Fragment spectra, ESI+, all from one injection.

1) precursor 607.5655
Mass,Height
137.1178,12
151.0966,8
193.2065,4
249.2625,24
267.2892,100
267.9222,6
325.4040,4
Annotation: Ion formula C39H75O4+; adduct and structure open. A better scan would help confirm this. RT 1519 s.

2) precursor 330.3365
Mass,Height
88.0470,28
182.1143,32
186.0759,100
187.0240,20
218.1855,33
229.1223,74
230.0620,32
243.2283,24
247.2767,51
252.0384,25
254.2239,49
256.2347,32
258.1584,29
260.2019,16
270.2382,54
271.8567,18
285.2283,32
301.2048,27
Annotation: Tentative composition C20H44NO2+. RT 1554 s.

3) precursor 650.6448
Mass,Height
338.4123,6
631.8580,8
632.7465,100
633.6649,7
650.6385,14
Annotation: Ion formula C42H84NO3+; adduct and structure open. A better scan would help confirm this. Some main peaks are unassigned, so the spectrum may be mixed. RT 1546 s.

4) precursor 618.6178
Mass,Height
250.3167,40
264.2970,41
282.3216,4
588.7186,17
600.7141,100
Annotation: Ion formula C41H80NO2+; adduct and structure open. A better scan would help confirm this. Some main peaks are unassigned, so the spectrum may be mixed. RT 1515 s.

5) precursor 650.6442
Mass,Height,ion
264.2691,12,C18H34N+
282.2796,30,C18H36NO+
300.2902,7,C18H38NO2+
368.3893,16,C24H50NO+
614.6252,6,C42H80NO+ (loss of 2 H2O)
632.6348,100,C42H82NO2+ (loss of H2O)
Annotation: Tentatively the lipid Cer 42:1;O2 (C42H83NO3, [M+H]+). Estimated probability 0.57. RT 1519 s.

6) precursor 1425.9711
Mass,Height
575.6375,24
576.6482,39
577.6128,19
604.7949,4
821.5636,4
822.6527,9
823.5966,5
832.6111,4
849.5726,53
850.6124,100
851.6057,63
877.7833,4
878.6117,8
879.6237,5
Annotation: Tentative composition C77H144NaO17P2+. A better scan would help confirm this. Some main peaks are unassigned, so the spectrum may be mixed. RT 1503 s.

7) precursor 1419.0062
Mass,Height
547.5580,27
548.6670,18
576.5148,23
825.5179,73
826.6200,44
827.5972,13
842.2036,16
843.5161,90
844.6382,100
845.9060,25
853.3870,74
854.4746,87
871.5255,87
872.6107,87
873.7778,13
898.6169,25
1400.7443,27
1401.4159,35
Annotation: Tentative composition C77H146NO17P2+. A better scan would help confirm this. Some main peaks are unassigned, so the spectrum may be mixed. RT 1498 s.

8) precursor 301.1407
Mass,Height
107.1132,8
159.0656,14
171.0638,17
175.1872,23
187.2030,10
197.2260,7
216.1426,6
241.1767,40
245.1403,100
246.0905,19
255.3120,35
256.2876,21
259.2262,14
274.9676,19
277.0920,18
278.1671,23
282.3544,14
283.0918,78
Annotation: Tentative composition C16H22NaO4+. A better scan would help confirm this. Some main peaks are unassigned, so the spectrum may be mixed. RT 1533 s.

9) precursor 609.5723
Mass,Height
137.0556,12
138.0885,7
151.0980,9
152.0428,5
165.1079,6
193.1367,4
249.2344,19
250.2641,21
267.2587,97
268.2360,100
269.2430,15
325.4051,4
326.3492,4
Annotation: Tentative composition C39H75O4+. What was isolated is the M+2 isotope of that ion. RT 1523 s.

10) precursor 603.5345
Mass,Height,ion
135.0746,5,
149.0581,6,
163.0704,4,
165.1170,4,
247.2347,20,
265.2159,100,C17H29O2+
266.2678,4,
321.3042,24,
529.5562,15,
Annotation: Tentative composition C39H71O4+. Estimated probability 0.66. RT 1530 s.

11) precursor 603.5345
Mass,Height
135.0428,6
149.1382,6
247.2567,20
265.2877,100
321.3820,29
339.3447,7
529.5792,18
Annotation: Ion formula C39H71O4+; adduct and structure open. A better scan would help confirm this. RT 1554 s.

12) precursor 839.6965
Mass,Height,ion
146.9820,23,C2H5NaO4P+
634.6512,7,C42H84NO2+
656.6323,100,
780.6255,58,C44H88NNaO6P+ (loss of C3H9N)
839.6989,5,C47H97N2NaO6P+ precursor
Annotation: C47H97N2NaO6P+; most likely C47H97N2O6P as [M+Na]+. No structure assigned. Class: Sphingolipids. Estimated probability 0.76. RT 1492 s.

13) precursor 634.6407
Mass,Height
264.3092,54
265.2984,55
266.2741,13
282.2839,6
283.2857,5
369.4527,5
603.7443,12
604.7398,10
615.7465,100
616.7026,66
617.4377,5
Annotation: Tentative composition C42H82NO2+. What was isolated is the M+2 isotope of that ion. RT 1538 s.

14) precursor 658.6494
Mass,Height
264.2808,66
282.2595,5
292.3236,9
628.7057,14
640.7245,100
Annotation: Ion formula C44H84NO2+; adduct and structure open. A better scan would help confirm this. Some main peaks are unassigned, so the spectrum may be mixed. RT 1532 s.

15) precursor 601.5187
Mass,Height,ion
93.0697,25,C7H9+
95.0854,100,C7H11+
97.1010,31,C7H13+
107.0855,24,C8H11+
109.1012,59,C8H13+
121.1012,45,C9H13+
123.1169,28,C9H15+
133.1013,16,C10H13+
135.1170,45,C10H15+
137.1326,17,C10H17+
149.1326,24,C11H17+
161.1326,12,C12H17+
163.1483,12,C12H19+
250.2532,33,
263.2372,12,C18H31O+
264.2689,25,
265.2538,22,C18H33O+
601.5200,62,C39H69O4+ precursor
Annotation: C39H69O4+; most likely C39H70O5 as [M+H-H2O]+. No structure assigned. Estimated probability 0.83. RT 1512 s.

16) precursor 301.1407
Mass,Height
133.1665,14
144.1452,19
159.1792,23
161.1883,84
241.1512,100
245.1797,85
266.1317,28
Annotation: Tentative composition C16H22NaO4+. A better scan would help confirm this. RT 1495 s.

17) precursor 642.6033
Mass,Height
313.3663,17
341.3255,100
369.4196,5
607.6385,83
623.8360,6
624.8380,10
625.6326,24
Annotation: Tentative composition C39H80NO5+. RT 1521 s.

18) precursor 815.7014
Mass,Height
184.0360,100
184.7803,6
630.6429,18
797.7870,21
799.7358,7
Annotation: Tentative composition C47H96N2O6P+. RT 1494 s.

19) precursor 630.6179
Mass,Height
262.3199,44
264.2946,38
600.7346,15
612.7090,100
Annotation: Ion formula C42H80NO2+; adduct and structure open. A better scan would help confirm this. Some main peaks are unassigned, so the spectrum may be mixed. RT 1491 s.

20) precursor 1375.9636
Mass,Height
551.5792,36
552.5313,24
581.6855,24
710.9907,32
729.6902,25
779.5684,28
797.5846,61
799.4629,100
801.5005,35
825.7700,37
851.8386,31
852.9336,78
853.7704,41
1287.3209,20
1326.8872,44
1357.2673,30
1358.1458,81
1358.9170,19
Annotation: Tentative composition C75H141O17P2+. Another ion of the same compound would help confirm this. RT 1500 s.

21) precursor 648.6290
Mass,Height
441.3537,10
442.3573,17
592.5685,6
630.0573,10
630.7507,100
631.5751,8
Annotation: Ion formula C42H82NO3+; adduct and structure open. A better scan would help confirm this. Some main peaks are unassigned, so the spectrum may be mixed. RT 1495 s.

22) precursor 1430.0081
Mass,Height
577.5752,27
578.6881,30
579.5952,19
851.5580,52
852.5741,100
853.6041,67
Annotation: Tentative composition C79H147O17P2+. Another ion of the same compound would help confirm this. Some main peaks are unassigned, so the spectrum may be mixed. RT 1557 s.

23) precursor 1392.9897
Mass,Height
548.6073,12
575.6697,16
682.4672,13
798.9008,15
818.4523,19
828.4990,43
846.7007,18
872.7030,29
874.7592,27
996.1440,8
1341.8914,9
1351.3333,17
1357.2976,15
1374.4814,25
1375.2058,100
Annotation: Tentative composition C75H144NO17P2+. A better scan would help confirm this. RT 1505 s.

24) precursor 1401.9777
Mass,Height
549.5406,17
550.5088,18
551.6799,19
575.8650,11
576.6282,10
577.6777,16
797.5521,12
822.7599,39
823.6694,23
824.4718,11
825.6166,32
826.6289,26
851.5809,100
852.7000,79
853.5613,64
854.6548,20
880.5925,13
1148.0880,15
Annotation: Tentative composition C77H143O17P2+. Another ion of the same compound would help confirm this. Some main peaks are unassigned, so the spectrum may be mixed. RT 1497 s.

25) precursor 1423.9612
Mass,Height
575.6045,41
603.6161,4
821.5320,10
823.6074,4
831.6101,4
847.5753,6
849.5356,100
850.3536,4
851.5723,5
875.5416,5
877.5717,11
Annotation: Tentative composition C77H142NaO17P2+. A better scan would help confirm this. Some main peaks are unassigned, so the spectrum may be mixed. RT 1512 s.

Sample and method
Organism: Homo sapiens
Acquired on: LTQ Orbitrap Velos
Material: cultured cells (lipid extract)
Time: 72 h
Strain: Huh7 cell line
Method: positive ion mode lipidomics, LC-MS/MS
Treatment: vehicle (DMSO)
Project: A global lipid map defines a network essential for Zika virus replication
